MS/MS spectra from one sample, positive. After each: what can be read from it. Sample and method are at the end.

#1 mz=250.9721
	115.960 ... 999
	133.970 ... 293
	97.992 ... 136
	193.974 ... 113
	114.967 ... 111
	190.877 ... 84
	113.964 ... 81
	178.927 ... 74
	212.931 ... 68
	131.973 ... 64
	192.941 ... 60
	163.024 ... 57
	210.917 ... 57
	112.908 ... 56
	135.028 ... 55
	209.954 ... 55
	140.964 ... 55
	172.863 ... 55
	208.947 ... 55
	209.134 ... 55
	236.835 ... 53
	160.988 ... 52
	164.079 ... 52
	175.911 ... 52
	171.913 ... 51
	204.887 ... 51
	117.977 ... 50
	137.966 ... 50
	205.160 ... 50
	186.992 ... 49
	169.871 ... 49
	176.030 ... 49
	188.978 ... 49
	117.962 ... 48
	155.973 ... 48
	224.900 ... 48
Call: Tentative formulas, best first: C7H8ClN2O2S2+ (score 0.12, explains 65%). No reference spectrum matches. Elutes at 19.9 min.

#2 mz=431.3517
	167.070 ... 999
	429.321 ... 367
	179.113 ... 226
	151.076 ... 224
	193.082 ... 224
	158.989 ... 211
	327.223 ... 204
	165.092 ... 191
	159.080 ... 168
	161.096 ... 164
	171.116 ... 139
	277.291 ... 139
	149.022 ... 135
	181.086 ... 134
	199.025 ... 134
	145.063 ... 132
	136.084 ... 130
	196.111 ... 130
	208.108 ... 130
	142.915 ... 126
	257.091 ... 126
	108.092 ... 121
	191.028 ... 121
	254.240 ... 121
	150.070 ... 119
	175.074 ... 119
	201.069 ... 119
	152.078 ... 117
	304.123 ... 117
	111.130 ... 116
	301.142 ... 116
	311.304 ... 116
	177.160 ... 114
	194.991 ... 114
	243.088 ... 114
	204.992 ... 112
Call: Ion formula probably C28H47O3+. Much of the strong signal is not assigned to this ion. Elutes at 18.7 min.

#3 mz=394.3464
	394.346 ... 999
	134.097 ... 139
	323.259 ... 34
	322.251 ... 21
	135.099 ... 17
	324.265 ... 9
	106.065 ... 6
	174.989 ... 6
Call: [M+H]+ of C28H43N, probably DODPA, CC(C)(C)CC(C)(C)c1ccc(Nc2ccc(C(C)(C)CC(C)(C)C)cc2)cc1. Likely class: Benzene and substituted derivatives. Confidence 0.71. Elutes at 18.7 min.
Structure candidates for C28H43N [M+H]+, most likely first: 0.71 DODPA, CC(C)(C)CC(C)(C)c1ccc(Nc2ccc(C(C)(C)CC(C)(C)C)cc2)cc1; 0.12 CCCCCC(C)(C)c1ccc(Nc2ccc(C(C)(C)CCCCC)cc2)cc1; 0.04 CCC(C)(C)C(C)(C)c1ccc(Nc2ccc(C(C)(C)C(C)(C)CC)cc2)cc1; 0.13 none of these

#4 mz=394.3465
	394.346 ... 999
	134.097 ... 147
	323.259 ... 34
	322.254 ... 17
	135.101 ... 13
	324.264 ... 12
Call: [M+H]+ of C28H43N, probably DODPA, CC(C)(C)CC(C)(C)c1ccc(Nc2ccc(C(C)(C)CC(C)(C)C)cc2)cc1. Likely class: Benzene and substituted derivatives. Confidence 0.71. Elutes at 18.8 min.
Structure candidates for C28H43N [M+H]+, most likely first: 0.71 DODPA, CC(C)(C)CC(C)(C)c1ccc(Nc2ccc(C(C)(C)CC(C)(C)C)cc2)cc1; 0.12 CCCCCC(C)(C)c1ccc(Nc2ccc(C(C)(C)CCCCC)cc2)cc1; 0.04 CCC(C)(C)C(C)(C)c1ccc(Nc2ccc(C(C)(C)C(C)(C)CC)cc2)cc1; 0.13 none of these

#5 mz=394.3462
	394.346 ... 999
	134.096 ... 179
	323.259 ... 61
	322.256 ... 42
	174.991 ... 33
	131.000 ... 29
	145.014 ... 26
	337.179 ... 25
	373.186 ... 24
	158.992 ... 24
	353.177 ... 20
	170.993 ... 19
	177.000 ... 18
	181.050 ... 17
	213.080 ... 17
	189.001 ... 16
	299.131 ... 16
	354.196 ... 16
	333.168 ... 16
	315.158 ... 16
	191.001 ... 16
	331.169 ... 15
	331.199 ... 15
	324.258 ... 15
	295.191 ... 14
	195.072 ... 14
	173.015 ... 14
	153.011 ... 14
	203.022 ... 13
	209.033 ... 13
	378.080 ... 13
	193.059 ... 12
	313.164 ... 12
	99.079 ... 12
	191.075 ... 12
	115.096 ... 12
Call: Tentatively DODPA, CC(C)(C)CC(C)(C)c1ccc(Nc2ccc(C(C)(C)CC(C)(C)C)cc2)cc1 or a related isomer (C28H43N, [M+H]+). Confidence 0.58. Elutes at 18.6 min.
Structure candidates for C28H43N [M+H]+, most likely first: 0.31 DODPA, CC(C)(C)CC(C)(C)c1ccc(Nc2ccc(C(C)(C)CC(C)(C)C)cc2)cc1; 0.69 none of these

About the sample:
Organism: Homo sapiens
Acquired on: maXis
Study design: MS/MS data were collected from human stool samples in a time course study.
Material: stool
Method: maXis instrument, MS/MS
Data set: Human Stool Study from Human Stool
